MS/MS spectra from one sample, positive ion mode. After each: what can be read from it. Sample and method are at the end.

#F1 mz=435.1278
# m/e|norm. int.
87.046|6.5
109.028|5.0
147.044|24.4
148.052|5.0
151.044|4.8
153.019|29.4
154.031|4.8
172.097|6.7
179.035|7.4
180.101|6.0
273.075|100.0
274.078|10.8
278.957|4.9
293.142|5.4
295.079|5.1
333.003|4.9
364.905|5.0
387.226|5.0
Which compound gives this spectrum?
Tentatively naringenin-7-O-glucoside, O=C1CC(c2ccc(O)cc2)Oc2cc(OC3OC(CO)C(O)C(O)C3O)cc(O)c21 or a related isomer (C21H22O10, [M+H]+). Likely class: Flavonoids. It comes off at 3.9 min.
Ranked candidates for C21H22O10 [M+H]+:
- naringenin-7-O-glucoside, O=C1CC(c2ccc(O)cc2)Oc2cc(OC3OC(CO)C(O)C(O)C3O)cc(O)c21 0.22
- Isosalipurposide, O=C(C=Cc1ccc(O)cc1)c1c(O)cc(O)cc1OC1OC(CO)C(O)C(O)C1O 0.08
- Choerospondin, O=C1CC(c2ccc(OC3OC(CO)C(O)C(O)C3O)cc2)Oc2cc(O)cc(O)c21 0.07
- something else 0.63
Annotated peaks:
- 295.079 C14H15O7+
- 273.075 C15H13O5+
- 179.035 C9H7O4+
- 153.019 C7H5O4+
- 147.044 C9H7O2+
- 109.028 C6H5O2+

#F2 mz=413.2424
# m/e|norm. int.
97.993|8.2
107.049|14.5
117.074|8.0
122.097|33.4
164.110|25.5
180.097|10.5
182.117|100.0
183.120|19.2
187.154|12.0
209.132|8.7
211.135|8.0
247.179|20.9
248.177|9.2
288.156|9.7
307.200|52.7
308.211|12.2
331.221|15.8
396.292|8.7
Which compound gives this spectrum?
Small ions: 122.097 C8H12N+. It comes off at 3.9 min.

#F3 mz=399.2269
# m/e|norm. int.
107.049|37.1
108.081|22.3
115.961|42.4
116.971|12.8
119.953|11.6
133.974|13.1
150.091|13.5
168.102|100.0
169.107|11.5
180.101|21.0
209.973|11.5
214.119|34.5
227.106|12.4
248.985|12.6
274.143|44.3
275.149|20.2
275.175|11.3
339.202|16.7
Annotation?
C23H31N2O4+; most likely C23H30N2O4 as [M+H]+. No structure assigned. A better scan would help confirm this. It comes off at 5.1 min.
Annotated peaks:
- 275.175 C16H23N2O2+
- 274.143 C16H20NO3+
- 227.106 C15H15O2+
- 180.101 C10H14NO2+
- 168.102 C9H14NO2+
- 150.091 C9H12NO+
- 108.081 C7H10N+
- 107.049 C7H7O+

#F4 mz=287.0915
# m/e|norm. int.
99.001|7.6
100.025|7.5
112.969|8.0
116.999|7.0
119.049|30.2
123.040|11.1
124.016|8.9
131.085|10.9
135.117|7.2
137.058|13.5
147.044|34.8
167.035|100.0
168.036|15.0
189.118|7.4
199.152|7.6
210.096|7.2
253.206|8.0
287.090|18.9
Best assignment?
C16H15O5+; most likely C16H14O5 as [M+H]+. No structure assigned. Likely class: Flavonoids. It comes off at 5.5 min.
Ranked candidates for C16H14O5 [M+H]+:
- Sakuranetin, COc1cc(O)c2c(c1)OC(c1ccc(O)cc1)CC2=O 0.10
- COc1cc(O)c2c(c1)OC(c1cccc(O)c1)CC2=O (in silico) 0.03
- something else 0.87
Annotated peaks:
- 287.090 C16H15O5+ precursor
- 167.035 C8H7O4+
- 147.044 C9H7O2+
- 131.085 C10H11+
- 119.049 C8H7O+

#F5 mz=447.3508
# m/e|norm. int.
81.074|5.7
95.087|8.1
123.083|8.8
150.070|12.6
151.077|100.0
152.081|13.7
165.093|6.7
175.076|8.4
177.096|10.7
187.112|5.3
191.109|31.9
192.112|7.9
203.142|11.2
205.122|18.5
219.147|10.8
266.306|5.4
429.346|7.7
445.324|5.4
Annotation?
Tentative formulas, best first: C25H51O4S+ (score 0.13, explains 59%). It comes off at 8.7 min.

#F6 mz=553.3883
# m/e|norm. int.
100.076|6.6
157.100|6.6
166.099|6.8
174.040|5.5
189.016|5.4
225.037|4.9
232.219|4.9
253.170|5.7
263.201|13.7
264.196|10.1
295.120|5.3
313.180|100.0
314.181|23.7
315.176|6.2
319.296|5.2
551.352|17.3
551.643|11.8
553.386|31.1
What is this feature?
Tentatively vitamin e succinate, Cc1c(C)c2c(c(C)c1OC(=O)CCC(=O)O)CCC(C)(CCCC(C)CCCC(C)CCCC(C)C)O2 or a related isomer (C33H54O5, [M+Na]+). A better scan would help confirm this. It comes off at 10.5 min.
Ranked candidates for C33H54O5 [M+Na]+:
- vitamin e succinate, Cc1c(C)c2c(c(C)c1OC(=O)CCC(=O)O)CCC(C)(CCCC(C)CCCC(C)CCCC(C)C)O2 0.51
- something else 0.49
Annotated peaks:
- 553.386 C33H54NaO5+ precursor
- 319.296 C20H40NaO+
- 263.201 C17H27O2+
- 189.016 C8H6NaO4+

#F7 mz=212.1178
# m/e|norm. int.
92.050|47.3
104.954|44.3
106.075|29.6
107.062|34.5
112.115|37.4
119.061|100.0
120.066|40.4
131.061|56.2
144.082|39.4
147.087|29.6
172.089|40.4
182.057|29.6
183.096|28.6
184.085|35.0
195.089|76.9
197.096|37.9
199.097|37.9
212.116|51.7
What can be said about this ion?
Small ions: 92.050 C6H6N+. It comes off at 11.0 min.

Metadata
Organisms in the study include: Homo sapiens, Rattus norvegicus
Acquired on: maXis
Preparation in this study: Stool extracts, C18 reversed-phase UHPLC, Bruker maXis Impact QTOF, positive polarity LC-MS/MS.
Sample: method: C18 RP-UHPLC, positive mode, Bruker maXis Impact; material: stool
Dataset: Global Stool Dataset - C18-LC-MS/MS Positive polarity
